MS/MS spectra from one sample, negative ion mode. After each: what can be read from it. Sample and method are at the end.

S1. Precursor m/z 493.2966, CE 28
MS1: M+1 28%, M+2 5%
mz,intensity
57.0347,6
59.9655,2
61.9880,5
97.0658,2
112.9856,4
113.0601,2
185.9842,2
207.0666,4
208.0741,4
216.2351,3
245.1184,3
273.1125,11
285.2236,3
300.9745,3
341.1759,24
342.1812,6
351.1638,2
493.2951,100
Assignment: Small ions: 97.0658 C6H9O-, 57.0347 C3H5O-. RT 4.7 min.

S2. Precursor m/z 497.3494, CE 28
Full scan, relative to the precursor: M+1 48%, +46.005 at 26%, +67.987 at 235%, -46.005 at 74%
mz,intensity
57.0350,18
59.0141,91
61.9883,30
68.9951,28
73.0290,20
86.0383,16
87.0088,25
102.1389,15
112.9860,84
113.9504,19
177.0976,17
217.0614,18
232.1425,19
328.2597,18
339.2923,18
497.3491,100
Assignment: Best ion formula, uncertain: C28H49O7-. This scan alone may not settle the call. RT 4.8 min.

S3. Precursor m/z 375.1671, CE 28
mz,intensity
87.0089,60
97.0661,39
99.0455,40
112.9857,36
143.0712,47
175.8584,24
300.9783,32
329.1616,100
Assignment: Best ion formula, uncertain: C17H27O9-. This scan alone may not settle the call. (p = 0.76) The spectrum may be mixed. RT 4.8 min.
Peak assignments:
  m/z 87.0089 C3H3O3-
  m/z 97.0661 C6H9O-
  m/z 99.0455 C5H7O2-
  m/z 143.0712 C7H11O3-
  m/z 329.1616 C16H25O7-

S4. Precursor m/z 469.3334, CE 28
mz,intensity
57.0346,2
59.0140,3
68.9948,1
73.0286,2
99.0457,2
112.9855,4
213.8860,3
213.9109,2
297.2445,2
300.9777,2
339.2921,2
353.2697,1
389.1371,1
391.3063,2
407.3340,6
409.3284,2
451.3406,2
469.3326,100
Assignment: The ion is C30H45O4-. The spectrum may be mixed. RT 4.8 min.

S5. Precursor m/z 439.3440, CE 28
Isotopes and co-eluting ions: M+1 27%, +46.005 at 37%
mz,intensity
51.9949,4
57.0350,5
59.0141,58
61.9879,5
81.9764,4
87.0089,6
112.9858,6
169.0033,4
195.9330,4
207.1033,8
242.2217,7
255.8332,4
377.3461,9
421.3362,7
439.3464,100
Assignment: Ranked ion formulas (unconfirmed): C26H47O5- (score 0.91, explains 40%). Under C26H47O5-: peaks explained: 207.1033 C12H15O3-, 87.0089 C3H3O3-, 59.0141 C2H3O2-, 57.0350 C3H5O-. RT 4.8 min.

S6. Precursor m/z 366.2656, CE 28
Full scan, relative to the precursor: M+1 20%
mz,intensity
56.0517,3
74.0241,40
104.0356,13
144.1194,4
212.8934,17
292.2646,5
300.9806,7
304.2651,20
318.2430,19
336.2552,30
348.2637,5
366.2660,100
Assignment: Tentatively the lipid FA 18:2 amide of serine (C21H37NO4, [M-H]-). (p = 0.58). RT 4.9 min.
Peak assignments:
  m/z 56.0517 C3H6N-
  m/z 74.0241 C2H4NO2-
  m/z 104.0356 C3H6NO3-
  m/z 292.2646 C19H34NO-
  m/z 304.2651 C20H34NO-
  m/z 336.2552 C20H34NO3-
  m/z 366.2660 precursor

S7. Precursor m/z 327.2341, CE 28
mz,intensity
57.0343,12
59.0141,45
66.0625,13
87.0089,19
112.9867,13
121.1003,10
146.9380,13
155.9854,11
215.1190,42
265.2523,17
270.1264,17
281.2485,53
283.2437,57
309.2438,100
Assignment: Best ion formula, uncertain: C22H31O2-. May be an in-source fragment. The spectrum may be mixed. RT 4.9 min.

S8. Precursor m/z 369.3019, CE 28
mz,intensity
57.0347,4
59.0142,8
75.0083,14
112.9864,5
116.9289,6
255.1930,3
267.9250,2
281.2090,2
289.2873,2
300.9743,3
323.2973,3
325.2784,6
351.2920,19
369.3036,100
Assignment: The ion is C22H41O4-. This scan alone may not settle the call. (p = 0.96) The spectrum may be mixed. RT 4.9 min.
Peak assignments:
  m/z 57.0347 C3H5O-
  m/z 59.0142 C2H3O2-
  m/z 75.0083 C2H3O3-
  m/z 323.2973 C21H39O2-
  m/z 351.2920 C22H39O3-
  m/z 369.3036 precursor

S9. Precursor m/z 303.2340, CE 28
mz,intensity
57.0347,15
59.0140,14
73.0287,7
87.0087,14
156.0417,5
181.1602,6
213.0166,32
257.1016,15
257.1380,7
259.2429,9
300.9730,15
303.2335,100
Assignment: Best ion formula, uncertain: C20H31O2-. This scan alone may not settle the call. The spectrum may be mixed. RT 4.9 min.

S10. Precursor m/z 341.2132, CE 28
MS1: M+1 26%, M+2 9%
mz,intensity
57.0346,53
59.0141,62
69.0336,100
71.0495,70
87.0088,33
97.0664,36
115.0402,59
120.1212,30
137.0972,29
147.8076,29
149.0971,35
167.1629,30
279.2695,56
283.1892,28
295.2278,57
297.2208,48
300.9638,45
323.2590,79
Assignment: The ion is C22H29O3-. This scan alone may not settle the call. RT 4.9 min.

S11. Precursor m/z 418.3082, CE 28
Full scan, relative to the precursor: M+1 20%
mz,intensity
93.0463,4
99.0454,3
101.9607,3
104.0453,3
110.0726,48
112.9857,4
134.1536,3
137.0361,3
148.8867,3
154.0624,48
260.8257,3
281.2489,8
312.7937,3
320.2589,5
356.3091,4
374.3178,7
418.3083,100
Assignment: Tentatively the lipid FA 18:1 amide of histidine (C24H41N3O3, [M-H]-). (p = 0.51). RT 5.0 min.
Peak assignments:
  m/z 93.0463 C5H5N2-
  m/z 99.0454 C5H7O2-
  m/z 110.0726 C5H8N3-
  m/z 137.0361 C6H5N2O2-
  m/z 154.0624 C6H8N3O2-
  m/z 281.2489 C18H33O2-
  m/z 320.2589 C20H34NO2-
  m/z 356.3091 C23H38N3-
  m/z 374.3178 C23H40N3O-
  m/z 418.3083 precursor

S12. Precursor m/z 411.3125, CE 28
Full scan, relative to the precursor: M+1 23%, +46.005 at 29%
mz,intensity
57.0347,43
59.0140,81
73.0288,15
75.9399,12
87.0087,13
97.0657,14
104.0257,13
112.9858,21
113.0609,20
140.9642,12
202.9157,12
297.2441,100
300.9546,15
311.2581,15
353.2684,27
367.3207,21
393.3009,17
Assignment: Ranked ion formulas (unconfirmed): C24H43O5- (score 0.92, explains 51%). Under C24H43O5-: main product ions: 393.3009 C24H41O4-, 297.2441 C18H33O3-, 113.0609 C6H9O2-, 97.0657 C6H9O-, 87.0087 C3H3O3-, 73.0288 C3H5O2-, 59.0140 C2H3O2-, 57.0347 C3H5O-. Precursor loses H2O to 393.3009. RT 5.0 min.

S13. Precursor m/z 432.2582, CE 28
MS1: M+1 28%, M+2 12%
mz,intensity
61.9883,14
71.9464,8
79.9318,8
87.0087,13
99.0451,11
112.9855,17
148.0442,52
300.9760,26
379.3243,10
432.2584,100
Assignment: Best ion formula, uncertain: C25H38NO3S-. (p = 0.58). RT 5.1 min.
Peak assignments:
  m/z 87.0087 C3H3O3-
  m/z 99.0451 C5H7O2-
  m/z 148.0442 C5H10NO2S-
  m/z 432.2584 precursor

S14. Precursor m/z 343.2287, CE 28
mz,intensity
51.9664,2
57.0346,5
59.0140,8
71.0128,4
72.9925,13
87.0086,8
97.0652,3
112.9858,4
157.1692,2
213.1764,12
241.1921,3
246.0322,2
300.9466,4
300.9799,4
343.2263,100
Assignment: Small ions: 87.0086 C3H3O3-, 59.0140 C2H3O2-, 57.0346 C3H5O-. The spectrum may be mixed. RT 5.1 min.

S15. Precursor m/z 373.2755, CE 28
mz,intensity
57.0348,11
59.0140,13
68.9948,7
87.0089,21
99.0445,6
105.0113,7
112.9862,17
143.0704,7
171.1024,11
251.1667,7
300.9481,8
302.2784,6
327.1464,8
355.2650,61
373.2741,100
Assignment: Best ion formula, uncertain: C24H37O3-. This scan alone may not settle the call. (p = 0.90) The spectrum may be mixed. RT 5.1 min.
Peak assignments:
  m/z 57.0348 C3H5O-
  m/z 59.0140 C2H3O2-
  m/z 87.0089 C3H3O3-
  m/z 99.0445 C5H7O2-
  m/z 171.1024 C9H15O3-
  m/z 355.2650 C24H35O2-
  m/z 373.2741 precursor

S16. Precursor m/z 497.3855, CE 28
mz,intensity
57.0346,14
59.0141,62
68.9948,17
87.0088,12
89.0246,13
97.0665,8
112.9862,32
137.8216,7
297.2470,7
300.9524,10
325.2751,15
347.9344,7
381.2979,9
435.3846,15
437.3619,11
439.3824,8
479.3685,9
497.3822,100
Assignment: Small ions: 97.0665 C6H9O-, 89.0246 C3H5O3-, 87.0088 C3H3O3-, 59.0141 C2H3O2-, 57.0346 C3H5O-. The spectrum may be mixed. RT 5.2 min.

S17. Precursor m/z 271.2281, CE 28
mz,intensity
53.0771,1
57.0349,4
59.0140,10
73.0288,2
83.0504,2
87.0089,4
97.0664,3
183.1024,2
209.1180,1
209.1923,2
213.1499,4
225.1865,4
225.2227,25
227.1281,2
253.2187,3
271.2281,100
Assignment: Best ion formula, uncertain: C16H31O3-. (p = 0.77) The spectrum may be mixed. RT 5.2 min.
Peak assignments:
  m/z 57.0349 C3H5O-
  m/z 59.0140 C2H3O2-
  m/z 73.0288 C3H5O2-
  m/z 83.0504 C5H7O-
  m/z 87.0089 C3H3O3-
  m/z 97.0664 C6H9O-
  m/z 209.1923 C14H25O-
  m/z 213.1499 C12H21O3-
  m/z 225.1865 C14H25O2-
  m/z 225.2227 C15H29O-
  m/z 253.2187 C16H29O2-
  m/z 271.2281 precursor

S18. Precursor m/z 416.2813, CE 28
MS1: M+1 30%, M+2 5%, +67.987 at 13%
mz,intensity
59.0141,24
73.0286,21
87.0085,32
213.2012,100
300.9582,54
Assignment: Precursor loses C8H13NO5 to 213.2012. Small ions: 87.0085 C3H3O3-, 59.0141 C2H3O2-. RT 5.2 min.

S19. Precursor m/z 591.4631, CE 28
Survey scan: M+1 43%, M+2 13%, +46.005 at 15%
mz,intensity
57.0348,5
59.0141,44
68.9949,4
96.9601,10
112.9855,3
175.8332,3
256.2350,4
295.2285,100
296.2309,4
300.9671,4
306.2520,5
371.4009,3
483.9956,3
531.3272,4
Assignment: Best ion formula, uncertain: C36H63O6-. (p = 0.82). RT 5.2 min.
Peak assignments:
  m/z 57.0348 C3H5O-
  m/z 59.0141 C2H3O2-
  m/z 295.2285 C18H31O3-

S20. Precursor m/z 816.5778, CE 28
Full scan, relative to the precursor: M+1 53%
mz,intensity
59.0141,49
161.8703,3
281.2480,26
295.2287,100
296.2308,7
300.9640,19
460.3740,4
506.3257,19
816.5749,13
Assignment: Best ion formula, uncertain: C44H83NO10P-. RT 5.2 min.
Peak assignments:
  m/z 59.0141 C2H3O2-
  m/z 281.2480 C18H33O2-
  m/z 295.2287 C18H31O3-
  m/z 506.3257 C25H49NO7P-
  m/z 816.5749 precursor

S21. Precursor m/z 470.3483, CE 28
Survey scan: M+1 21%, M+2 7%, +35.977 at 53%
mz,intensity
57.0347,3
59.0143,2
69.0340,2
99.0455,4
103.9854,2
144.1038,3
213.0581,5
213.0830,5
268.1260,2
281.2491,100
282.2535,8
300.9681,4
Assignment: Ranked ion formulas (unconfirmed): C26H48NO6- (score 0.48, explains 60%). RT 5.2 min.

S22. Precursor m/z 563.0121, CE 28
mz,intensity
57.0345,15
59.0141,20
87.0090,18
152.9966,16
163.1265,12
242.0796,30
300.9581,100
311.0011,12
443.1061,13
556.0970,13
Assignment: Small ions: 87.0090 C3H3O3-, 59.0141 C2H3O2-, 57.0345 C3H5O-. RT 5.2 min.

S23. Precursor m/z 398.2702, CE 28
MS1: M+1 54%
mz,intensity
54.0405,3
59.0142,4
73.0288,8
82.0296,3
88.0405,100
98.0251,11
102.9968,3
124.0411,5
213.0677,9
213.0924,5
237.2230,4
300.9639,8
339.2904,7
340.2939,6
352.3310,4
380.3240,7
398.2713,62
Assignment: Ranked ion formulas (unconfirmed): C25H36NO3- (score 0.89, explains 52%). If right, neutral C25H37NO3, [M-H]-. Under C25H36NO3-: assigned ions: 213.0924 C14H13O2-, 124.0411 C6H6NO2-, 98.0251 C4H4NO2-, 88.0405 C3H6NO2-, 73.0288 C3H5O2-. RT 5.3 min.

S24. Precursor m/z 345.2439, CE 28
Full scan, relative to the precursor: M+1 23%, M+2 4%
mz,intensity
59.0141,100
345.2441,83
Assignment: Best ion formula, uncertain: C22H33O3-. (p = 0.56). RT 5.3 min.
Peak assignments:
  m/z 59.0141 C2H3O2-
  m/z 345.2441 precursor

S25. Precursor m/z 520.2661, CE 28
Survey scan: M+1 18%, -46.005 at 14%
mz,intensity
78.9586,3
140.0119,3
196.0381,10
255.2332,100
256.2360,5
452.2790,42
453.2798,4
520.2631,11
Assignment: Best ion formula, uncertain: C22H44NNaO9P-. Another ion of the same compound would help confirm this. (p = 0.64). RT 5.4 min.
Peak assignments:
  m/z 255.2332 C16H31O2-
  m/z 452.2790 C21H43NO7P-
  m/z 520.2631 precursor

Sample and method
Organism or sample type: Mus musculus
Instrument: Thermo Q Exactive HF hybrid Orbitrap
Study design: Lipidomics of liver from wild-type and Cyp2c44 knockout mice on standard chow, testing whether loss of the epoxygenase changes hepatic lipid and fatty acid levels. Liver homogenates were analysed in positive and negative ionisation modes.
Medium: standard chow diet
Material: liver
Title: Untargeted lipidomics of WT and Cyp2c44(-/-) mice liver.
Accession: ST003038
